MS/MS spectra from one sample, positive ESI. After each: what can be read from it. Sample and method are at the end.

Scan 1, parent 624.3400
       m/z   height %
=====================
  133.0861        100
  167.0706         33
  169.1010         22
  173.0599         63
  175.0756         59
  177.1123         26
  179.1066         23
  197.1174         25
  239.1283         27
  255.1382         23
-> Formula: undetermined. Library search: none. Elutes at 18.8 min.

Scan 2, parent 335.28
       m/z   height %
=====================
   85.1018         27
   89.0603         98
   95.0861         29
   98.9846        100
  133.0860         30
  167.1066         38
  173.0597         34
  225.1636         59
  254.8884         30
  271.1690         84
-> By mass alone: 95.0861 C7H11+, 89.0603 C4H9O2+, 85.1018 C6H13+. Formula: undetermined. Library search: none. Elutes at 18.7 min.

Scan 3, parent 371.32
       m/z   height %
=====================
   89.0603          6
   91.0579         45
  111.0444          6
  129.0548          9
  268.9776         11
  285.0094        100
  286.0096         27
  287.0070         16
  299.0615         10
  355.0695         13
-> Reads as siloxane background ion. Elutes at 18.9 min.

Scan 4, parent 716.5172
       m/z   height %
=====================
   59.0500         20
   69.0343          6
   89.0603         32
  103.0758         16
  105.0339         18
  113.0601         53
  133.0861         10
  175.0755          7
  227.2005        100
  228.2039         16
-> By mass alone: 113.0601 C6H9O2+, 103.0758 C5H11O2+, 89.0603 C4H9O2+, 69.0343 C4H5O+, 59.0500 C3H7O+. Formula: undetermined. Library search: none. Elutes at 18.9 min.

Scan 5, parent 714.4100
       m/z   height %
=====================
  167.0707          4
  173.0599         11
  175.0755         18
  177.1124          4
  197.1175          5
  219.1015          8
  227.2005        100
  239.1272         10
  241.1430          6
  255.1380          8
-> Formula: undetermined. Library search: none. Elutes at 18.8 min.

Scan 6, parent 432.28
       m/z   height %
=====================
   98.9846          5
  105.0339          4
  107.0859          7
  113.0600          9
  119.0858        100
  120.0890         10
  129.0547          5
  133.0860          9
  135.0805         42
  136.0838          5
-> By mass alone: 119.0858 C9H11+, 113.0600 C6H9O2+, 107.0859 C8H11+. Formula: undetermined. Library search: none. Elutes at 18.8 min.

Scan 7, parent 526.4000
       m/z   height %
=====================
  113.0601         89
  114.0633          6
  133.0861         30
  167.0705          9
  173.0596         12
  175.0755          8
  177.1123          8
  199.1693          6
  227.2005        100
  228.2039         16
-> By mass alone: 113.0601 C6H9O2+. Formula: undetermined. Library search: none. Elutes at 18.8 min.

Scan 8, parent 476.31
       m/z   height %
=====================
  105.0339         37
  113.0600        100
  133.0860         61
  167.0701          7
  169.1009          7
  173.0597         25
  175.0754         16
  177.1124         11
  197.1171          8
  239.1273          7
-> By mass alone: 113.0600 C6H9O2+. Formula: undetermined. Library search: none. Elutes at 18.8 min.

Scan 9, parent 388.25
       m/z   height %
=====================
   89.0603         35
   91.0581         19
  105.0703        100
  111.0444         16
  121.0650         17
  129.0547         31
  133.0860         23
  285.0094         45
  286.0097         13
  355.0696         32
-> Reads as siloxane background ion. A better scan would help confirm this. Elutes at 18.7 min.

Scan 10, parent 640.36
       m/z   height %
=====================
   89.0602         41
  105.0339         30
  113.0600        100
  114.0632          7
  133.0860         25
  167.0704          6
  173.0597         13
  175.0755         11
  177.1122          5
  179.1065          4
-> By mass alone: 113.0600 C6H9O2+, 89.0602 C4H9O2+. Formula: undetermined. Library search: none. Elutes at 18.6 min.

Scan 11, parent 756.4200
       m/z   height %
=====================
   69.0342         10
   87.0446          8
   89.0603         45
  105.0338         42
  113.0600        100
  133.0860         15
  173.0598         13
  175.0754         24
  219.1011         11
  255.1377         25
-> By mass alone: 113.0600 C6H9O2+, 89.0603 C4H9O2+, 87.0446 C4H7O2+, 69.0342 C4H5O+. Formula: undetermined. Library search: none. Elutes at 18.8 min.

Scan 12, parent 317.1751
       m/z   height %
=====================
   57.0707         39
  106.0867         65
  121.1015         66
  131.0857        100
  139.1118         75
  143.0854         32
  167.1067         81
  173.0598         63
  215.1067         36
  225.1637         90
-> By mass alone: 131.0857 C10H11+, 121.1015 C9H13+, 106.0867 C4H12NO2+, 57.0707 C4H9+. Formula: undetermined. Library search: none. Elutes at 18.9 min.

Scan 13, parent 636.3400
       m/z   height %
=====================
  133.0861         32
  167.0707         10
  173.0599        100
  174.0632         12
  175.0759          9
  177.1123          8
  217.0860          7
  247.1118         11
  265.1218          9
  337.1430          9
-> Formula: undetermined. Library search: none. Elutes at 18.9 min.

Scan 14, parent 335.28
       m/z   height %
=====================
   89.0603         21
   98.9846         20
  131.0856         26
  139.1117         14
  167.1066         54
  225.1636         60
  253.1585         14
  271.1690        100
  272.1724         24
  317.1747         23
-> By mass alone: 131.0856 C10H11+, 89.0603 C4H9O2+. Formula: undetermined. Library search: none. Elutes at 19.0 min.

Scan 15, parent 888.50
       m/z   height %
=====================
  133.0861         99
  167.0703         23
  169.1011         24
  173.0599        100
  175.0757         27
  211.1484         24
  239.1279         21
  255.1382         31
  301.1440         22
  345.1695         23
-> Formula: undetermined. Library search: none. Elutes at 19.0 min.

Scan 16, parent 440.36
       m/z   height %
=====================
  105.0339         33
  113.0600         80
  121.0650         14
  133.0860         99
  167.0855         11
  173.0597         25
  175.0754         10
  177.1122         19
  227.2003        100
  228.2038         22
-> By mass alone: 113.0600 C6H9O2+. Formula: undetermined. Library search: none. Elutes at 18.6 min.

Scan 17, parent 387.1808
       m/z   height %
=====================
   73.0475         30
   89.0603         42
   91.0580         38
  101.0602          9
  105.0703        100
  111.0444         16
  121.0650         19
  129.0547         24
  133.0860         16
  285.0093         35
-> By mass alone: 111.0444 C6H7O2+, 105.0703 C8H9+, 101.0602 C5H9O2+, 89.0603 C4H9O2+. Formula: undetermined. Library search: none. Elutes at 18.6 min.

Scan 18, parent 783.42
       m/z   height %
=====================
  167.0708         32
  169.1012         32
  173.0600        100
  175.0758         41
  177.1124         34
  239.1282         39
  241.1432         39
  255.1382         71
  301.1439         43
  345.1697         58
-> By mass alone: 169.1012 C13H13+. Formula: undetermined. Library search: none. Elutes at 18.9 min.

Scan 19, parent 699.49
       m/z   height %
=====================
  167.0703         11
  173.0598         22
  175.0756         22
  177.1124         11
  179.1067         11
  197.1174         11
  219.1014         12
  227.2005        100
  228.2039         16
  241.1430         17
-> Formula: undetermined. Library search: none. Elutes at 18.9 min.

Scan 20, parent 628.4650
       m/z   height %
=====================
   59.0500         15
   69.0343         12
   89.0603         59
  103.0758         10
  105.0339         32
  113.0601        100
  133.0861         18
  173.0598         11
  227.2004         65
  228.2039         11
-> By mass alone: 113.0601 C6H9O2+, 103.0758 C5H11O2+, 89.0603 C4H9O2+, 69.0343 C4H5O+, 59.0500 C3H7O+. Formula: undetermined. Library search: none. Elutes at 18.9 min.

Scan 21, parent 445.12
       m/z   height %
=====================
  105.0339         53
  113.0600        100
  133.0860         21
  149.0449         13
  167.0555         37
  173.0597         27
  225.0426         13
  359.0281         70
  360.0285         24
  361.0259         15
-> Reads as siloxane background ion. Elutes at 18.7 min.

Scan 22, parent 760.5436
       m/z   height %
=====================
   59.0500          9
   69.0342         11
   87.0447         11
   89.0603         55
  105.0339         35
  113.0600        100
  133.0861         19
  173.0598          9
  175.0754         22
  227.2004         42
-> By mass alone: 113.0600 C6H9O2+, 89.0603 C4H9O2+, 87.0447 C4H7O2+, 69.0342 C4H5O+, 59.0500 C3H7O+. Formula: undetermined. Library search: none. Elutes at 18.9 min.

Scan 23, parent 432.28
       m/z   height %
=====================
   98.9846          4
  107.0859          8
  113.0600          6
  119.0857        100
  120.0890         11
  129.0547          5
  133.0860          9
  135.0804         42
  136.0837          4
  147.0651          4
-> By mass alone: 119.0857 C9H11+, 113.0600 C6H9O2+, 107.0859 C8H11+. Formula: undetermined. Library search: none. Elutes at 19.0 min.

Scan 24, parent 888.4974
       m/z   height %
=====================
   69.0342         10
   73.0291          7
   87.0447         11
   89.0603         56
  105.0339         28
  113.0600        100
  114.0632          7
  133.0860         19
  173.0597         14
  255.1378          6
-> By mass alone: 113.0600 C6H9O2+, 89.0603 C4H9O2+, 87.0447 C4H7O2+, 73.0291 C3H5O2+, 69.0342 C4H5O+. Formula: undetermined. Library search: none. Elutes at 18.7 min.

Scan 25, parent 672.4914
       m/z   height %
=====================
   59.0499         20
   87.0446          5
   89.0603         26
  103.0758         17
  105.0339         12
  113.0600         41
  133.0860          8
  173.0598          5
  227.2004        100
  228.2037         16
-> By mass alone: 113.0600 C6H9O2+, 103.0758 C5H11O2+, 89.0603 C4H9O2+, 59.0499 C3H7O+. Formula: undetermined. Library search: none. Elutes at 18.7 min.

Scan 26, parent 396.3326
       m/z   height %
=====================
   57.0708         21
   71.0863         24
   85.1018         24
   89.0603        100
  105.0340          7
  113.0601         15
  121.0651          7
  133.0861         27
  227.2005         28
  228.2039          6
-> By mass alone: 121.0651 C8H9O+, 113.0601 C6H9O2+, 89.0603 C4H9O2+, 85.1018 C6H13+, 71.0863 C5H11+, 57.0708 C4H9+. Formula: undetermined. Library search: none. Elutes at 18.9 min.

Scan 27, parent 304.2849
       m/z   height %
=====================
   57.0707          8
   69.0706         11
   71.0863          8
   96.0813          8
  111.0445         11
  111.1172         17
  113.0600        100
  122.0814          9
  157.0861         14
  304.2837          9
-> By mass alone: 122.0814 C4H12NO3+, 96.0813 C6H10N+, 71.0863 C5H11+, 69.0706 C5H9+, 57.0707 C4H9+. Formula: undetermined. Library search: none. Elutes at 18.6 min.

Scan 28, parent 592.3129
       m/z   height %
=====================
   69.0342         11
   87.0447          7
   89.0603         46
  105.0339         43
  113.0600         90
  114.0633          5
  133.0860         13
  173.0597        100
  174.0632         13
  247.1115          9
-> By mass alone: 113.0600 C6H9O2+, 89.0603 C4H9O2+, 87.0447 C4H7O2+, 69.0342 C4H5O+. Formula: undetermined. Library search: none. Elutes at 18.8 min.

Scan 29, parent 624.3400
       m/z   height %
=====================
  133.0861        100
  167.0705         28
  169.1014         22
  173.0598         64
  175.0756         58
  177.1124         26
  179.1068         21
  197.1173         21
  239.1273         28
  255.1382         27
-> By mass alone: 169.1014 C13H13+. Formula: undetermined. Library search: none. Elutes at 19.0 min.

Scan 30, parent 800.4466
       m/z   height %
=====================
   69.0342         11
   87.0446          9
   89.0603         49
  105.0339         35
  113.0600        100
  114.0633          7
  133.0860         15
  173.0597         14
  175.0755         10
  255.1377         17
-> By mass alone: 113.0600 C6H9O2+, 89.0603 C4H9O2+, 87.0446 C4H7O2+, 69.0342 C4H5O+. Formula: undetermined. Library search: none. Elutes at 18.8 min.

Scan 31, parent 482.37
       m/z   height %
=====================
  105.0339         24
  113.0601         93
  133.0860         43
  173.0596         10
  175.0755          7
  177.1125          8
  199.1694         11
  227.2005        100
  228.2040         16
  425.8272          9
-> By mass alone: 113.0601 C6H9O2+. Formula: undetermined. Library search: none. Elutes at 19.0 min.

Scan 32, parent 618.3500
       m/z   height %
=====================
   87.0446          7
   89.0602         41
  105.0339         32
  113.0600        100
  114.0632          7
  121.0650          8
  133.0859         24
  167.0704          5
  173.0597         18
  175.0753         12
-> By mass alone: 113.0600 C6H9O2+, 89.0602 C4H9O2+, 87.0446 C4H7O2+. Formula: undetermined. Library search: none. Elutes at 19.0 min.

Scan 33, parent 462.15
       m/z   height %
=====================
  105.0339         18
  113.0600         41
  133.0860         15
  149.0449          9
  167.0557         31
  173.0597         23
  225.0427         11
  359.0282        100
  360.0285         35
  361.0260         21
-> Reads as siloxane background ion. Elutes at 18.9 min.

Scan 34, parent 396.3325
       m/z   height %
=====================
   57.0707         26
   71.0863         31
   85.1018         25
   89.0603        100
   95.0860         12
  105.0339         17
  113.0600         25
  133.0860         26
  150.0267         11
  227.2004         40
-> By mass alone: 113.0600 C6H9O2+, 95.0860 C7H11+, 89.0603 C4H9O2+, 85.1018 C6H13+, 71.0863 C5H11+, 57.0707 C4H9+. Formula: undetermined. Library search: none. Elutes at 18.7 min.

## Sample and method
Sample origin: Theonella swinhoei
Acquired on: Q Exactive
Preparation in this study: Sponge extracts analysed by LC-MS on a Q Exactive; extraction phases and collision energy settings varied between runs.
Dataset: Theonella swinhoei (white chemotype)
